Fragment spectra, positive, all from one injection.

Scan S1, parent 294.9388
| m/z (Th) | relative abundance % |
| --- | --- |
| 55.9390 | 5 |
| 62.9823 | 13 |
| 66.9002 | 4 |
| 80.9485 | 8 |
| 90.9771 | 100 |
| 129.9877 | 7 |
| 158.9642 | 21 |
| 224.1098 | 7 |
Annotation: Reads as inorganic or metal-containing ion. (p = 0.80). Elutes at 12.3 min.

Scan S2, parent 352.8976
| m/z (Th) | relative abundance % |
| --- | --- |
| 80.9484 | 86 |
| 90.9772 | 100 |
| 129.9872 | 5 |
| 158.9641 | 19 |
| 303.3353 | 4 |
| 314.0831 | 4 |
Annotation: Reads as inorganic or metal-containing ion. (p = 0.80). Elutes at 11.9 min.

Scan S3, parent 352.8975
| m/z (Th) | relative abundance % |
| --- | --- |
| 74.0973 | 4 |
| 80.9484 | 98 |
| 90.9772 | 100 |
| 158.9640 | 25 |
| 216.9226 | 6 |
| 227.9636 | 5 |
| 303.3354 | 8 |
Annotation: Reads as inorganic or metal-containing ion. (p = 0.80). Elutes at 12.1 min.

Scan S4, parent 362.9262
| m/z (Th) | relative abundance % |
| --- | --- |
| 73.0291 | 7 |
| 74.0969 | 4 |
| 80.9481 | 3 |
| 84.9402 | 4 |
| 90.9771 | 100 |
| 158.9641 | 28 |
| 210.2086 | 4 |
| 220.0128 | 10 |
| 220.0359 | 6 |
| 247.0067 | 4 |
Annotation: Likely salt cluster ion: C5H5O10Na6+. A better scan would help confirm this. (p = 0.92). Elutes at 11.9 min.

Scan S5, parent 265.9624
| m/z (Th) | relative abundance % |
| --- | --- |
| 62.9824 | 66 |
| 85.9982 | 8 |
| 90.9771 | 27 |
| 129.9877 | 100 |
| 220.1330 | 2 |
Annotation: Reads as inorganic or metal-containing ion. (p = 0.80). Elutes at 12.0 min.

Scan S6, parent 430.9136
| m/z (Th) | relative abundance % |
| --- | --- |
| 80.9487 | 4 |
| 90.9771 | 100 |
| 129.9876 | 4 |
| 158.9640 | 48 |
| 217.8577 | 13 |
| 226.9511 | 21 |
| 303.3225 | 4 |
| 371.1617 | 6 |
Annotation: Likely salt cluster ion: C6H6O12Na7+. (p = 0.84). Elutes at 12.3 min.

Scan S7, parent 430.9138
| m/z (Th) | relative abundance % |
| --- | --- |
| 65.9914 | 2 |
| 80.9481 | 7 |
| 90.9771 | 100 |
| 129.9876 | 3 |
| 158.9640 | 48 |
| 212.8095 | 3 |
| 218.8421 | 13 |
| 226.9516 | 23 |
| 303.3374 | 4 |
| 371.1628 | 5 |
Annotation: Likely salt cluster ion: C6H6O12Na7+. (p = 0.84). Elutes at 12.1 min.

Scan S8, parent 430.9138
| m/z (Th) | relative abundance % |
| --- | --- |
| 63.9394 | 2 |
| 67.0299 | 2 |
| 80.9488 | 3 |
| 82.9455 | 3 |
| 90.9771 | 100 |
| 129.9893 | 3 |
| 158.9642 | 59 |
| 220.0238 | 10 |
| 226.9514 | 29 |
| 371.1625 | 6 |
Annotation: Likely salt cluster ion: C6H6O12Na7+. (p = 0.84). Elutes at 12.2 min.

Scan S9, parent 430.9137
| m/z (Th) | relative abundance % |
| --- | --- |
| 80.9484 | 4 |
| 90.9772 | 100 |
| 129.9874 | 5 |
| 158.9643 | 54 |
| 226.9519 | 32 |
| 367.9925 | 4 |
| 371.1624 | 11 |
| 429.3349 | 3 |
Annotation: Likely salt cluster ion: C6H6O12Na7+. (p = 0.84). Elutes at 12.1 min.

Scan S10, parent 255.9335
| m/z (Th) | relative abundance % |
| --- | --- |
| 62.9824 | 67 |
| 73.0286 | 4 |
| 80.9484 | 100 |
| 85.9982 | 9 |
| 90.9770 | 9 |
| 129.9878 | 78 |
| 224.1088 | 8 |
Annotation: Reads as inorganic or metal-containing ion. (p = 0.80). Elutes at 12.1 min.

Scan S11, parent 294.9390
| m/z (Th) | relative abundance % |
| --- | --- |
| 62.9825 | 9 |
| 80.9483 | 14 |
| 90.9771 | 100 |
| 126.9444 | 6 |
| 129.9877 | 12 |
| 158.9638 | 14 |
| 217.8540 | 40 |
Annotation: Reads as inorganic or metal-containing ion. (p = 0.80). Elutes at 12.2 min.

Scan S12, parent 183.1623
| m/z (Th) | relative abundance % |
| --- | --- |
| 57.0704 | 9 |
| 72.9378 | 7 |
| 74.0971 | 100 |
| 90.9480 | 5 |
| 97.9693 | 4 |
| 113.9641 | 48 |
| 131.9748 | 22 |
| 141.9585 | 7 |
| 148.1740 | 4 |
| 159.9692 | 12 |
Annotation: By mass alone: 74.0971 C4H12N+. Elutes at 12.0 min.

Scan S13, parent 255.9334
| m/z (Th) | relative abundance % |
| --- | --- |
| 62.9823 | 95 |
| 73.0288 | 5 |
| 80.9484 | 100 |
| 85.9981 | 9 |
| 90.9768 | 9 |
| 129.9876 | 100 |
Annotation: Reads as inorganic or metal-containing ion. (p = 0.80). Elutes at 12.4 min.

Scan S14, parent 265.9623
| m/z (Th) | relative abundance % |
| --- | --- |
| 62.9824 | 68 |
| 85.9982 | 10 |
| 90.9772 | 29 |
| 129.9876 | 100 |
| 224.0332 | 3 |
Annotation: Reads as inorganic or metal-containing ion. (p = 0.80). Elutes at 12.2 min.

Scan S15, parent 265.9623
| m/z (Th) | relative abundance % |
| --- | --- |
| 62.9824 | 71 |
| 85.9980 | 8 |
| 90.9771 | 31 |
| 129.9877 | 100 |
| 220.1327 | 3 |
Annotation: Reads as inorganic or metal-containing ion. (p = 0.80). Elutes at 11.8 min.

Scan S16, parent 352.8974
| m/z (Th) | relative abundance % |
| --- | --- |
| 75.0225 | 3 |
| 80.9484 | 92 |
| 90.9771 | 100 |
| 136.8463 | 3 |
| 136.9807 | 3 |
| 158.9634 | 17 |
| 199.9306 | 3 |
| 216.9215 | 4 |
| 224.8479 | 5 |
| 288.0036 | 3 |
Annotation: Reads as inorganic or metal-containing ion. (p = 0.80). Elutes at 12.2 min.

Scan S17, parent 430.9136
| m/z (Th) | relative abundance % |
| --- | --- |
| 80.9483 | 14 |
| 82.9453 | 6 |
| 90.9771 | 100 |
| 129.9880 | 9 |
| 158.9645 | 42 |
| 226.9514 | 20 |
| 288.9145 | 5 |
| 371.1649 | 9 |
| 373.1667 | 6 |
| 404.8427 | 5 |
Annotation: Likely salt cluster ion: C6H6O12Na7+. (p = 0.84). Elutes at 11.8 min.

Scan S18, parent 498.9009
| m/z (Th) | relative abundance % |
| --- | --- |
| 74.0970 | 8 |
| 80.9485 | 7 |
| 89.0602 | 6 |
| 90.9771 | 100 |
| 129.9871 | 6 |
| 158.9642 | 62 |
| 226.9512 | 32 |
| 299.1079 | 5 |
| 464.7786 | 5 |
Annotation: Likely salt cluster ion: C7H3O10F6Na6+. (p = 0.96). Elutes at 12.3 min.

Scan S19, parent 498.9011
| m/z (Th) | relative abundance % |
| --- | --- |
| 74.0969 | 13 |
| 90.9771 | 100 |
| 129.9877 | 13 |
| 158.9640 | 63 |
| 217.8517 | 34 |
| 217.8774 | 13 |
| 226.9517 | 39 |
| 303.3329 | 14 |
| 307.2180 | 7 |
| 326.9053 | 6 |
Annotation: Likely salt cluster ion: C7H3O10F6Na6+. (p = 0.96). Elutes at 12.1 min.

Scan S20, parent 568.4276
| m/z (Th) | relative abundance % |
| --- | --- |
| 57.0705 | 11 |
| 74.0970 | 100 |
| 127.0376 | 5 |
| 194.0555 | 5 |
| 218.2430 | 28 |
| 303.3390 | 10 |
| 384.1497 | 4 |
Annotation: By mass alone: 74.0970 C4H12N+, 57.0705 C4H9+. Elutes at 11.9 min.

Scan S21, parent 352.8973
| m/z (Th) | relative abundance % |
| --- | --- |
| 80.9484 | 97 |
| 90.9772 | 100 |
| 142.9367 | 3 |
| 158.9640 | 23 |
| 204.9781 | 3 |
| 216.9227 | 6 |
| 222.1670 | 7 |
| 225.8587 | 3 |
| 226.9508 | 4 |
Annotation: Reads as inorganic or metal-containing ion. (p = 0.80). Elutes at 12.3 min.

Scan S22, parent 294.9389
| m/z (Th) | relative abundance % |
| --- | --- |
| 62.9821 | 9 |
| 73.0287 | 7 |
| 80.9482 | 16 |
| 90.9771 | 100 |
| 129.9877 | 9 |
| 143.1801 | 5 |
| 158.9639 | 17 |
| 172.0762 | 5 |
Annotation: Reads as inorganic or metal-containing ion. (p = 0.80). Elutes at 12.1 min.

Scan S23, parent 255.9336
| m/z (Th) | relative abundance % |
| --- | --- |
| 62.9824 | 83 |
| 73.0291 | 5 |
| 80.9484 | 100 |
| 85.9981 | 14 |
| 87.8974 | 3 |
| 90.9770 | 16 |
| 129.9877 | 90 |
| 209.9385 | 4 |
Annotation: Reads as inorganic or metal-containing ion. (p = 0.80). Elutes at 12.0 min.

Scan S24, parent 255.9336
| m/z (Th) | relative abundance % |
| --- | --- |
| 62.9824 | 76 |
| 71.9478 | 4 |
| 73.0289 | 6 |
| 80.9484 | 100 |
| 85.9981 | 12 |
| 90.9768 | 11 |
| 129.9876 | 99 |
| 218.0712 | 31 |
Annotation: Reads as inorganic or metal-containing ion. (p = 0.80). Elutes at 12.2 min.

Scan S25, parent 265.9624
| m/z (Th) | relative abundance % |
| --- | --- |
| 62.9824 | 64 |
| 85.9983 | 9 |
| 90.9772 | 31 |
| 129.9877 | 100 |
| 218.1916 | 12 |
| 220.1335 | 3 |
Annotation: Reads as inorganic or metal-containing ion. (p = 0.80). Elutes at 11.9 min.

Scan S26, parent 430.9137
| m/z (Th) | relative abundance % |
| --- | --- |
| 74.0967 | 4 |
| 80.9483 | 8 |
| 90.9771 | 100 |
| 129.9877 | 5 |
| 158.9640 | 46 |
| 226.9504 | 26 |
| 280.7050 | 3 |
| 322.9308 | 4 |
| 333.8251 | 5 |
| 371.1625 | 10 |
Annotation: Likely salt cluster ion: C6H6O12Na7+. (p = 0.84). Elutes at 11.9 min.

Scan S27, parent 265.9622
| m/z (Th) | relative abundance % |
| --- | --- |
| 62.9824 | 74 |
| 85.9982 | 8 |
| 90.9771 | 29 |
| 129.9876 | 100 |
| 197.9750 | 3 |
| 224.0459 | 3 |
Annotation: Reads as inorganic or metal-containing ion. (p = 0.80). Elutes at 12.3 min.

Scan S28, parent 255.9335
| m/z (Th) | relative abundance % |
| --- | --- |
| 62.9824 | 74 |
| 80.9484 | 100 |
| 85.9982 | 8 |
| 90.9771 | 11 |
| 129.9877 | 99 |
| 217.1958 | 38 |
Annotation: Reads as inorganic or metal-containing ion. (p = 0.80). Elutes at 11.9 min.

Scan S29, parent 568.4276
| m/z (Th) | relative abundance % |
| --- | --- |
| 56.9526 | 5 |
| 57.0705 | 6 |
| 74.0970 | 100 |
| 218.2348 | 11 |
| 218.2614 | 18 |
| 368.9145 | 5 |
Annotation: By mass alone: 74.0970 C4H12N+, 57.0705 C4H9+. Elutes at 11.8 min.

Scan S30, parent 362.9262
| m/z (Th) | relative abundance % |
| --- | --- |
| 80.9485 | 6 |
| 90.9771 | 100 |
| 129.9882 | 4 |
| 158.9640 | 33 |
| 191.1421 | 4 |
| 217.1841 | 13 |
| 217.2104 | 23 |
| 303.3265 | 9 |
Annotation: Reads as inorganic or metal-containing ion. (p = 0.65). Elutes at 11.8 min.

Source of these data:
Source given for the study: environmental samples
Instrument: Q Exactive
Study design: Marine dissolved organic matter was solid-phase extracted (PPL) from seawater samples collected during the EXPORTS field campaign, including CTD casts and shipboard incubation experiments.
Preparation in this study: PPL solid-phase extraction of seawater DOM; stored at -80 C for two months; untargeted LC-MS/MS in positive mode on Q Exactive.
Setting: shipboard incubation experiment
Material: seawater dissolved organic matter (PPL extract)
Method: LC-MS/MS positive mode, Q Exactive
Title: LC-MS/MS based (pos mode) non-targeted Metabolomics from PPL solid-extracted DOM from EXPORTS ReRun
Keywords: dom, EXPORTS, Marine Metabolomics
Accession: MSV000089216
